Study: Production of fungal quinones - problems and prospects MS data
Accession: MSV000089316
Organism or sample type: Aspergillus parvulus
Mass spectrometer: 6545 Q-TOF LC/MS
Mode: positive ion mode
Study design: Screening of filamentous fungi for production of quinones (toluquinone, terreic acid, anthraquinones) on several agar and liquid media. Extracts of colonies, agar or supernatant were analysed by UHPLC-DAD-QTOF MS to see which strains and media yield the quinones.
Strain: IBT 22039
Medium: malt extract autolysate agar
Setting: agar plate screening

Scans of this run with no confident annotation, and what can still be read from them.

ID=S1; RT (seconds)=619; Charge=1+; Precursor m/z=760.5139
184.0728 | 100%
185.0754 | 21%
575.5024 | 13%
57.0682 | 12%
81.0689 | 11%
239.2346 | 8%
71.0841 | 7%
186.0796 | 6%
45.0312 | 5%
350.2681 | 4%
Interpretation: Ion C40H75NO10P+, likely [M+H]+ of C40H74NO10P; structure open. Class: Glycerophospholipids.
Peak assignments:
  m/z 71.0841 C5H11+
  m/z 81.0689 C6H9+
  m/z 184.0728 C5H15NO4P+
  m/z 239.2346 C16H31O+
  m/z 350.2681 C21H36NO3+
  m/z 575.5024 C37H67O4+

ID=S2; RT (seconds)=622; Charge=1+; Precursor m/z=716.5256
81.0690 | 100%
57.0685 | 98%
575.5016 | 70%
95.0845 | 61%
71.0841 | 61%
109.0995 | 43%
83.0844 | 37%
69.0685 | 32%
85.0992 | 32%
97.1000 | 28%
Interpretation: The ion is C39H75NO8P+. This scan alone may not settle the call.
Peak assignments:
  m/z 69.0685 C5H9+
  m/z 71.0841 C5H11+
  m/z 81.0690 C6H9+
  m/z 83.0844 C6H11+
  m/z 95.0845 C7H11+
  m/z 97.1000 C7H13+
  m/z 109.0995 C8H13+
  m/z 575.5016 C37H67O4+

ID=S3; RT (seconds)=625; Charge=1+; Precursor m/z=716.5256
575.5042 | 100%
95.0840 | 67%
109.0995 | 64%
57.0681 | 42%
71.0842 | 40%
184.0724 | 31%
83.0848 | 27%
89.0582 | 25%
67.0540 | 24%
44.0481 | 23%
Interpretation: The ion is C39H75NO8P+.
Peak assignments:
  m/z 67.0540 C5H7+
  m/z 71.0842 C5H11+
  m/z 83.0848 C6H11+
  m/z 95.0840 C7H11+
  m/z 109.0995 C8H13+
  m/z 184.0724 C5H15NO4P+

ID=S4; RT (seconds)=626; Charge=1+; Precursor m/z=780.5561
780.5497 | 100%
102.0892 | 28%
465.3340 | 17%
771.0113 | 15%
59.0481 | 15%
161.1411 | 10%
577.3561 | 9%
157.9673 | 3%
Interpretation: Ion formula probably C42H80NNaO8P+.

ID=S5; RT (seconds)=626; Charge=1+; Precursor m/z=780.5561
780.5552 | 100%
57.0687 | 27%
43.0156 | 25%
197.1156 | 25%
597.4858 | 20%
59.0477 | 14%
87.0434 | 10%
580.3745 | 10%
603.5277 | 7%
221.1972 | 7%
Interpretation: Low-mass fragments fit 87.0434 C4H7O2+, 57.0687 C4H9+. No formula scored well. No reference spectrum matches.

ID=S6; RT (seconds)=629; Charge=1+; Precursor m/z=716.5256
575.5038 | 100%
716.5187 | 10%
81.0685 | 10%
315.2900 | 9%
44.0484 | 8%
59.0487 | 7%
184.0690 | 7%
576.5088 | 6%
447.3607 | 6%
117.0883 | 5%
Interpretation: The ion is C39H75NO8P+.

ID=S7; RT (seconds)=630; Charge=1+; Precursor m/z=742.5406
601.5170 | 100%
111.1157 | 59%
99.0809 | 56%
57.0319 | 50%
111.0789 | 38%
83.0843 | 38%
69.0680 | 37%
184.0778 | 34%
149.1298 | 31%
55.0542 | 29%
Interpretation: The ion is C41H77NO8P+.

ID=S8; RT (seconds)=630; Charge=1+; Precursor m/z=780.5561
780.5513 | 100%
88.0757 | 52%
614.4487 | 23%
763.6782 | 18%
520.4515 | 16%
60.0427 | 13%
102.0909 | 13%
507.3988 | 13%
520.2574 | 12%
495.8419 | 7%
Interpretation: Tentatively the lipid PC 34:2 (C42H80NO8P, [M+Na]+).
Peak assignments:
  m/z 88.0757 C4H10NO+
  m/z 102.0909 C5H12NO+
  m/z 780.5513 precursor

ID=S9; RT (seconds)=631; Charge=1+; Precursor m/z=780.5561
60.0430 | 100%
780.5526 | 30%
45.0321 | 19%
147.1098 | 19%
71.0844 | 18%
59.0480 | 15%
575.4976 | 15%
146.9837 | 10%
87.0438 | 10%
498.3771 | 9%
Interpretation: Ion formula probably C44H79NO8P+.

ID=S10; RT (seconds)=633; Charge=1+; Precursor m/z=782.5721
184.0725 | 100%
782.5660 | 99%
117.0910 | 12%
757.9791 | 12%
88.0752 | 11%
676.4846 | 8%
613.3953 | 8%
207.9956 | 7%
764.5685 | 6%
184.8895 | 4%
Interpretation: Ion C44H81NO8P+, likely [M+H]+ of C44H80NO8P; structure open.
Peak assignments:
  m/z 88.0752 C4H10NO+
  m/z 117.0910 C6H13O2+
  m/z 184.0725 C5H15NO4P+
  m/z 676.4846 C36H71NO8P+
  m/z 782.5660 precursor

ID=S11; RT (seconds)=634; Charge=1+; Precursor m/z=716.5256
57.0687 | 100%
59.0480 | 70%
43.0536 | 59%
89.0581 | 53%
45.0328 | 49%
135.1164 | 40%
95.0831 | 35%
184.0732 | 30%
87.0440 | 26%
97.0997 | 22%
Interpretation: Ion formula probably C39H75NO8P+.
Peak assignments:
  m/z 43.0536 C3H7+
  m/z 45.0328 C2H5O+
  m/z 57.0687 C4H9+
  m/z 59.0480 C3H7O+
  m/z 87.0440 C4H7O2+
  m/z 97.0997 C7H13+
  m/z 135.1164 C10H15+

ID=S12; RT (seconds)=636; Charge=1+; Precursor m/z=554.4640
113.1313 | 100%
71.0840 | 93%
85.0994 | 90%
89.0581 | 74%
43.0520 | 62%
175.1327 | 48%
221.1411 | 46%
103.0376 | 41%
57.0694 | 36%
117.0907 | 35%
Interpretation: Ion C29H64NO8+, likely [M+NH4]+ of C29H60O8; structure open.

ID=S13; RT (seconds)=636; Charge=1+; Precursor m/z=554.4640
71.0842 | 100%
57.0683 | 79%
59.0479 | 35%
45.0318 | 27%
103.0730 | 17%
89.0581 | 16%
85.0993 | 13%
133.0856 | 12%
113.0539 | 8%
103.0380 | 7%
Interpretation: Ion formula probably C29H64NO8+. This scan alone may not settle the call.
Ranked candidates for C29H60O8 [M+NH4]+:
  0.14 CCCCCCCCCCCCCCCOCCOCCOCCOCCOCCOCCOCCO
  0.86 other
Peak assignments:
  m/z 59.0479 C3H7O+
  m/z 71.0842 C5H11+
  m/z 103.0380 C4H7O3+

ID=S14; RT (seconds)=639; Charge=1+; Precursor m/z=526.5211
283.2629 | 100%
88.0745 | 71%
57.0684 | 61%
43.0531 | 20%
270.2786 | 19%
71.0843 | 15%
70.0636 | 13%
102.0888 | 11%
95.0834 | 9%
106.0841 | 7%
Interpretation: Ion formula probably C33H68NO3+. This scan alone may not settle the call.

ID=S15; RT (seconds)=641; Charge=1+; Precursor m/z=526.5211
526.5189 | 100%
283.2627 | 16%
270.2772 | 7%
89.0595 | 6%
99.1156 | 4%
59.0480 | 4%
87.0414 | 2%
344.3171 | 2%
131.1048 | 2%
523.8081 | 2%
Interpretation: Ion formula probably C33H68NO3+.
Peak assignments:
  m/z 59.0480 C3H7O+
  m/z 99.1156 C7H15+
  m/z 270.2772 C17H36NO+
  m/z 283.2627 C18H35O2+
  m/z 526.5189 precursor

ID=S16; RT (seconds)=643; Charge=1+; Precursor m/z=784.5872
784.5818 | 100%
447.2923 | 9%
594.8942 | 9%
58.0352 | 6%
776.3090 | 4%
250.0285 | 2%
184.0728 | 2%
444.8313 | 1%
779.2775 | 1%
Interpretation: Ion formula probably C44H83NO8P+.

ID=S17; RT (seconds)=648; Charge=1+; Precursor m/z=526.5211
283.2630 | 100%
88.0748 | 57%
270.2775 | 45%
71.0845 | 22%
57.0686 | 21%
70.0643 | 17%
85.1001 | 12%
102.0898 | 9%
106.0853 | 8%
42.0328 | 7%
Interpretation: The ion is C33H68NO3+.
Peak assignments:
  m/z 57.0686 C4H9+
  m/z 71.0845 C5H11+
  m/z 85.1001 C6H13+
  m/z 270.2775 C17H36NO+

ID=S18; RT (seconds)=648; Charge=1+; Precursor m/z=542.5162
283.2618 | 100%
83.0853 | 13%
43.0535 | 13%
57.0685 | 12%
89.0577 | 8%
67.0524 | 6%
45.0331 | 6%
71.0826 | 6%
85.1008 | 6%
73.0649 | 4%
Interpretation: Candidate ion formulas, none certain: C33H68NO4+ 0.78. If C33H68NO4+: main product ions: 283.2618 C18H35O2+, 85.1008 C6H13+, 83.0853 C6H11+, 73.0649 C4H9O+, 57.0685 C4H9+, 45.0331 C2H5O+, 43.0535 C3H7+. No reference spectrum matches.

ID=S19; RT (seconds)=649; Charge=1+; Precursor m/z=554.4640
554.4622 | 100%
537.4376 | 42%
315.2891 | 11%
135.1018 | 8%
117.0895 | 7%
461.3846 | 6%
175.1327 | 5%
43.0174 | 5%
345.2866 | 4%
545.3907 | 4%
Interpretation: Ion formula probably C29H64NO8+. This scan alone may not settle the call.

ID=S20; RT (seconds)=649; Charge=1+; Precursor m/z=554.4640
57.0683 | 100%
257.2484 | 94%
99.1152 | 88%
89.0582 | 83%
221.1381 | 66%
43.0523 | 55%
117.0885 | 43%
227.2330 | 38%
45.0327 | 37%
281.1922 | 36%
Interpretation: Ion formula probably C29H64NO8+.
Peak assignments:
  m/z 45.0327 C2H5O+
  m/z 99.1152 C7H15+

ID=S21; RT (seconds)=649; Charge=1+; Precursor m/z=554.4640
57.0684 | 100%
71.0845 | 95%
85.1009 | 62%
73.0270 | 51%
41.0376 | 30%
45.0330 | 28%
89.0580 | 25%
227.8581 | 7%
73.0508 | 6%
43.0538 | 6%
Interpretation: Ion formula probably C29H64NO8+. This scan alone may not settle the call.
Ranked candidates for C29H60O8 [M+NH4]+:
  0.15 CCCCCCCCCCCCCCCOCCOCCOCCOCCOCCOCCOCCO
  0.04 CCCCCCCCCCCCOCCOCCOCCOCCOCCCCCOCCOCCO
  0.81 other
Peak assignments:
  m/z 41.0376 C3H5+
  m/z 43.0538 C3H7+
  m/z 45.0330 C2H5O+
  m/z 71.0845 C5H11+
  m/z 73.0270 C3H5O2+
  m/z 85.1009 C6H13+

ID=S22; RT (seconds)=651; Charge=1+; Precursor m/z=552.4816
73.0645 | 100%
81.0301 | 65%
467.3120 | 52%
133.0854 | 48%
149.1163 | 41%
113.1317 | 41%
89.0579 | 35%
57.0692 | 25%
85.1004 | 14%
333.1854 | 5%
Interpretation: Low-mass fragments fit 149.1163 C7H17O3+, 133.0854 C6H13O3+, 113.1317 C8H17+, 85.1004 C6H13+, 73.0645 C4H9O+, 57.0692 C4H9+. Possible markers: 133.0854 (polyethylene glycol unit). No formula scored well. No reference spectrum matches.

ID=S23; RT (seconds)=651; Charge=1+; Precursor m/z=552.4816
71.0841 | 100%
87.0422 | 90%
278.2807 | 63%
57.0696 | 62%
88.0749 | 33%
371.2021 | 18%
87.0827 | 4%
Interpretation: Low-mass fragments fit 88.0749 C4H10NO+, 57.0696 C4H9+. No formula scored well. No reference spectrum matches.

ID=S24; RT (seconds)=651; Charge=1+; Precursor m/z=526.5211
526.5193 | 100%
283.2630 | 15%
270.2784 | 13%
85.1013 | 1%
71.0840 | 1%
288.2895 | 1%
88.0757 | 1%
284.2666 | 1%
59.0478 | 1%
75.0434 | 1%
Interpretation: The ion is C33H68NO3+. This scan alone may not settle the call.

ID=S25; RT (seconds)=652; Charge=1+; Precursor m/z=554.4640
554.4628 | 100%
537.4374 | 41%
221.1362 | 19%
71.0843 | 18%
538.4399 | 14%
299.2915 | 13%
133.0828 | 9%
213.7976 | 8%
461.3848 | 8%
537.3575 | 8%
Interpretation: Low-mass fragments fit 71.0843 C5H11+. No formula scored well. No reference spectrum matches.

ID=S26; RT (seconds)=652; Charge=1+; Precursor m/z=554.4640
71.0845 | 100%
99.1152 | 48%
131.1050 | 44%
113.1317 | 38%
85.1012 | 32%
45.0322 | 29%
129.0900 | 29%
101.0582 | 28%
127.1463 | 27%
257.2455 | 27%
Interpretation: Ion formula probably C29H64NO8+.
Ranked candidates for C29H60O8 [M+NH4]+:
  0.19 CCCCCCCCCCCCCCCOCCOCCOCCOCCOCCOCCOCCO
  0.04 CCCCCCCCCCCCCOCC(C)OCC(C)OCCOCCOCCOCCOCCO
  0.77 other
Peak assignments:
  m/z 45.0322 C2H5O+
  m/z 71.0845 C5H11+
  m/z 85.1012 C6H13+
  m/z 99.1152 C7H15+
  m/z 101.0582 C5H9O2+
  m/z 113.1317 C8H17+
  m/z 127.1463 C9H19+
  m/z 129.0900 C7H13O2+
  m/z 131.1050 C7H15O2+
  m/z 257.2455 C16H33O2+

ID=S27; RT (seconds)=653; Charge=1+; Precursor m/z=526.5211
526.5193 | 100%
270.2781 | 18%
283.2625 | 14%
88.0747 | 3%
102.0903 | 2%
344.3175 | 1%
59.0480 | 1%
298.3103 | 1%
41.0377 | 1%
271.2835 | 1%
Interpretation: Ion C33H68NO3+, likely [M+H]+ of C33H67NO3; structure open. This scan alone may not settle the call.
Peak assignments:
  m/z 41.0377 C3H5+
  m/z 59.0480 C3H7O+
  m/z 88.0747 C4H10NO+
  m/z 102.0903 C5H12NO+
  m/z 270.2781 C17H36NO+
  m/z 283.2625 C18H35O2+
  m/z 526.5193 precursor

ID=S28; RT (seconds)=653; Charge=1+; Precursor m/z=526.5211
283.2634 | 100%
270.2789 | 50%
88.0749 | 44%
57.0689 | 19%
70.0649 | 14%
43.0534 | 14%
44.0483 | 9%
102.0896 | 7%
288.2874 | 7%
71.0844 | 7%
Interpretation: The ion is C33H68NO3+. This scan alone may not settle the call.

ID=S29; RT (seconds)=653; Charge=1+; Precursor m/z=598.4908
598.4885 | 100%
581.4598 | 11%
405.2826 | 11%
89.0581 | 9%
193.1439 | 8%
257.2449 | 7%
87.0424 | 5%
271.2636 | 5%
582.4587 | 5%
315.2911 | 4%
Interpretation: Ion formula probably C31H68NO9+. This scan alone may not settle the call.

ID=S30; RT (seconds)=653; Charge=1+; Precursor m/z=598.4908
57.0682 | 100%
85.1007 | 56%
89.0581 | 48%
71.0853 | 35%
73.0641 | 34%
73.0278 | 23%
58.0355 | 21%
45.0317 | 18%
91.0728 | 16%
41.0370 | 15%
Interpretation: Ion C31H68NO9+, likely [M+NH4]+ of C31H64O9; structure open. Much of the strong signal is not assigned to this ion.
